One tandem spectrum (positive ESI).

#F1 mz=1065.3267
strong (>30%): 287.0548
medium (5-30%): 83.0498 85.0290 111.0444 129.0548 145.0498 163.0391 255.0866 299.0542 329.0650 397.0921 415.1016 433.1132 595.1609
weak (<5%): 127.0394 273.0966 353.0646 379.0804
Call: Likely formula C45H60O29 ([M+H]+, ion C45H61O29+). Class: Flavonoids. Estimated probability 0.82. tR 4.0 min.
Annotated peaks: 433.1132: C21H21O10+ | 415.1016: C21H19O9+ | 397.0921: C21H17O8+ | 329.0650: C17H13O7+ | 299.0542: C16H11O6+ | 287.0548: C15H11O6+ | 273.0966: C12H17O7+ | 255.0866: C12H15O6+ | 163.0391: C9H7O3+ | 145.0498: C6H9O4+ | 129.0548: C6H9O3+ | 111.0444: C6H7O2+ | 85.0290: C4H5O2+ | 83.0498: C5H7O+
Chance of each structure for C45H60O29 [M+H]+: 0.30 CC1OC(Oc2cc(O)c3c(=O)c(OC4OC(C)C(OC5OC(CO)C(O)C(O)C5O)C(OC5OC(CO)C(O)C(O)C5O)C4OC4OC(CO)C(O)C(O)C4O)c(-c4ccc(O)cc4)oc3c2)C(O)C(O)C1O | 0.70 other

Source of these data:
Species: Crotalaria sagittalis
Mass spectrometer: Orbitrap Fusion
Study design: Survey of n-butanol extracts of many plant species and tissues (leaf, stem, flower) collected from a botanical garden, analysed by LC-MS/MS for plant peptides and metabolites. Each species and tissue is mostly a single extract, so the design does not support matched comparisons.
Setting: botanical garden, adult live plants
Dataset: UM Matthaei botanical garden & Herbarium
